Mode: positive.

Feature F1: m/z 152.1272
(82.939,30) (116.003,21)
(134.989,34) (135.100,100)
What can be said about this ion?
Likely formula C6H14O3 ([M+NH4]+, ion C6H18NO3+). A better scan would help confirm this. Estimated probability 0.89. Retention 3.9 min.
Assigned peaks: 135.100 C6H15O3+ loss of NH3
Structure candidates for C6H14O3 [M+NH4]+, most likely first: 25% 2-(2-Ethoxyethoxy)ethanol, CCOCCOCCO; 5% 1,1'-oxydi-2-propanol, CC(O)COCC(C)O; 4% 3-(3-hydroxypropoxy)propan-1-ol, OCCCOCCCO; 66% not listed

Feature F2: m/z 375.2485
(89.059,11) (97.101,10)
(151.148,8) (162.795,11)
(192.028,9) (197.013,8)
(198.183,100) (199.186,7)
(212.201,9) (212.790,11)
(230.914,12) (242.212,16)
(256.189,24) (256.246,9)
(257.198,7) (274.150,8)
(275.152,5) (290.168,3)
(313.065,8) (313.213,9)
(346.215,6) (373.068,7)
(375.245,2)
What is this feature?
Ion formula probably C18H35N2O6+. Some main peaks are unassigned, so the spectrum may be mixed. Retention 4.0 min.

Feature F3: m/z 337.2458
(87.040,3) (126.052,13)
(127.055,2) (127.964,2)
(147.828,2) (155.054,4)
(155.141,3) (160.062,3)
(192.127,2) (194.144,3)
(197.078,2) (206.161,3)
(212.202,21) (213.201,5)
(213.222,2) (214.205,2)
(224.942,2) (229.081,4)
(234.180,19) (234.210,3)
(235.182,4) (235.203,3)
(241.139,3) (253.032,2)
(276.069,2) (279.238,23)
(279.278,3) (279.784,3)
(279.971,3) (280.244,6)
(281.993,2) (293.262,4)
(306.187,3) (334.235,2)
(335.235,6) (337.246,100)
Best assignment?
Ion formula probably C17H34N2NaO3+. A better scan would help confirm this. Retention 4.1 min.

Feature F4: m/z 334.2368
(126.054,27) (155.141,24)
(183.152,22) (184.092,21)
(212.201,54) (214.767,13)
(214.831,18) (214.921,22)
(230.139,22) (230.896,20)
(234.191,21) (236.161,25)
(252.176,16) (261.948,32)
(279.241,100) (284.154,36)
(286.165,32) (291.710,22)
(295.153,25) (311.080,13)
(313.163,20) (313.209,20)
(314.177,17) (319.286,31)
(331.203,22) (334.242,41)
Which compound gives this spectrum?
Ion formula probably C20H32NO3+. A better scan would help confirm this. Some main peaks are unassigned, so the spectrum may be mixed. Retention 4.1 min.

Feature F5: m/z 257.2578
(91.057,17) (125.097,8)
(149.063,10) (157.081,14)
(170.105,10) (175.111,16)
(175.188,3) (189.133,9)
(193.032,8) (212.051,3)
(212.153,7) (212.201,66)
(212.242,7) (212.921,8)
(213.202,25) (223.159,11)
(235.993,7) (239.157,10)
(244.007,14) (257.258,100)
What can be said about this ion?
The ion is C15H33N2O+. A better scan would help confirm this. Retention 4.2 min.

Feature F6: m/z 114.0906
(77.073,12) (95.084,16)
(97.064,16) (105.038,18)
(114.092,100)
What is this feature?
The ion is C6H12NO+. A better scan would help confirm this. Retention 4.3 min.

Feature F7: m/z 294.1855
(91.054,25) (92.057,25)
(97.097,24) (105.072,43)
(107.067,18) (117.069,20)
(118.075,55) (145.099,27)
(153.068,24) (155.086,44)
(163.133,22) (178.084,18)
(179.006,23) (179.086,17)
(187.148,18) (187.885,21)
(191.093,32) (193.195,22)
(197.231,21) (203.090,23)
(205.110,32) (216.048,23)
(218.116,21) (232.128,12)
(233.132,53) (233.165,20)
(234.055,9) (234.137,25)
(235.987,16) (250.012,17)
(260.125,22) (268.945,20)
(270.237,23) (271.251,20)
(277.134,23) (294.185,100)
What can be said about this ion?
The ion is C20H24NO+. A better scan would help confirm this. Some main peaks are unassigned, so the spectrum may be mixed. Retention 4.3 min.

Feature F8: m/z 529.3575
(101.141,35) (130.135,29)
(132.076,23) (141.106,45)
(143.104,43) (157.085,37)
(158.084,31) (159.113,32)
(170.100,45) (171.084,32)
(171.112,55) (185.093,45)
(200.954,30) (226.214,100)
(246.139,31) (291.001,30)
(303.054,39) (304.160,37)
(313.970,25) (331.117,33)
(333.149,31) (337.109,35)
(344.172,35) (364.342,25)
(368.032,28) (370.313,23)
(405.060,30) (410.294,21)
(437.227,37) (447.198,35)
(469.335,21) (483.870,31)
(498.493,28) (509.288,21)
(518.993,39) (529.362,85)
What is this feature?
Losses from the precursor: C2H4O2 to 469.335. By mass alone: 130.135 C6H16N3+. Retention 4.3 min.

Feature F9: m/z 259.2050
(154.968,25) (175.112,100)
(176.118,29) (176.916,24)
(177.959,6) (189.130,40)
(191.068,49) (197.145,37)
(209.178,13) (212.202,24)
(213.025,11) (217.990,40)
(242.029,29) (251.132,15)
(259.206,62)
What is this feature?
Ion formula probably C18H27O+. Retention 4.3 min.

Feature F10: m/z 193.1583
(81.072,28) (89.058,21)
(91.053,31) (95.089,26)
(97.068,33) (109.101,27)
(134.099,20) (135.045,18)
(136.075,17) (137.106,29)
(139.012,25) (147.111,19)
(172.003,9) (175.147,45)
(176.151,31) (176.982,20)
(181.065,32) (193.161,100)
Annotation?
Losses from the precursor: H2O to 175.147. By mass alone: 109.101 C8H13+. Retention 4.4 min.

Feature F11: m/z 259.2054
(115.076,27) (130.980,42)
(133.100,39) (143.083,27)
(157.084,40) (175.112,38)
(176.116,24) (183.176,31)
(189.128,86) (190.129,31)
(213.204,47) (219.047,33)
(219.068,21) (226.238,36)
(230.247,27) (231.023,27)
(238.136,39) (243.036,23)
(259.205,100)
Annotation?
Likely formula C18H26O ([M+H]+, ion C18H27O+). Some main peaks are unassigned, so the spectrum may be mixed. Retention 4.4 min.

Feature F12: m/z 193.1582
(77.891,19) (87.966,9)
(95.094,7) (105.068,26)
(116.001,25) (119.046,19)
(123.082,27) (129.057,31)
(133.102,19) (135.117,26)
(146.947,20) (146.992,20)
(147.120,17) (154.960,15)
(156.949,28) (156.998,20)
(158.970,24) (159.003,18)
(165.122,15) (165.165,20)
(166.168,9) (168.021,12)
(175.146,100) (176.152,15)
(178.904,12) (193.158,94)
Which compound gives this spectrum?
Ion formula probably C13H21O+. Some main peaks are unassigned, so the spectrum may be mixed. Retention 4.4 min.

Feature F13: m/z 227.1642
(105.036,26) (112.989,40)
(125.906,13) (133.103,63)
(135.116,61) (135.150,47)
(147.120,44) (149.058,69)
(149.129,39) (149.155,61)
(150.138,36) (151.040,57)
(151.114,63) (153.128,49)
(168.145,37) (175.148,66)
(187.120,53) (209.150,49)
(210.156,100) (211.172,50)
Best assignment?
Ion formula probably C13H23O3+. Some main peaks are unassigned, so the spectrum may be mixed. Retention 4.4 min.

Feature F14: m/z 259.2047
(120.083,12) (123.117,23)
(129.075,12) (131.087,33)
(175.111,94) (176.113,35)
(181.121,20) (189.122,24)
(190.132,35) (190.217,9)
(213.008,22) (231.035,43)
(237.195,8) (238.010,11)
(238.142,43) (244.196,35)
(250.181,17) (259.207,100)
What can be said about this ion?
Ion formula probably C18H27O+. Retention 4.4 min.

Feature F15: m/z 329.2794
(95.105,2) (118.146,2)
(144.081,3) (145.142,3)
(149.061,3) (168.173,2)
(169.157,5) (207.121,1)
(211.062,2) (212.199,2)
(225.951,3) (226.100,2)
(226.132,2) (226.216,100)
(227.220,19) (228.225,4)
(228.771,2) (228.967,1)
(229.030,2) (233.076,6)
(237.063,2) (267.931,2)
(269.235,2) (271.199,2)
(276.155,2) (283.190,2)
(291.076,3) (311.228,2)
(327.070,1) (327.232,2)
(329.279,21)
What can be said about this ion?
The ion is C18H37N2O3+. A better scan would help confirm this. Estimated probability 0.97. Retention 4.5 min.
Assigned peaks: 329.279 precursor; 226.216 C14H28NO+; 169.157 C11H21O+
Structure candidates, most likely first: 23% carboxymethyl-[2-(dodecanoylamino)ethyl]-dimethylazanium, CCCCCCCCCCCC(=O)NCC[N+](C)(C)CC(=O)[O-] as [M+H]+; 7% carboxymethyl-dimethyl-[3-(undecanoylamino)propyl]azanium, CCCCCCCCCCC(=O)NCCC[N+](C)(C)CC(=O)O as [M]+; 70% not listed

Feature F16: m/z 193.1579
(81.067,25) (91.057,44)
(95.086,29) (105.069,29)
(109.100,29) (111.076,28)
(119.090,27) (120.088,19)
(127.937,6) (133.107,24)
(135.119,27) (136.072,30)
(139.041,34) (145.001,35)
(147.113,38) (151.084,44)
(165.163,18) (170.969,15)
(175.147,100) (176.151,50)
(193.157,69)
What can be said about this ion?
The ion is C13H21O+. A better scan would help confirm this. Some main peaks are unassigned, so the spectrum may be mixed. Retention 4.5 min.

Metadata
Source given for the study: Homo sapiens
Instrument: maXis
Study design: Personal beauty products brought in by volunteers were analysed by LC-MS/MS to catalogue ingredients that later appear on skin. The products were sampled before the study (T0) and when volunteers returned to their normal routine (weeks 7-9). Each run is one product from one volunteer.
Method: UPLC-Q-TOF maXis positive mode
Material: personal beauty product
Study: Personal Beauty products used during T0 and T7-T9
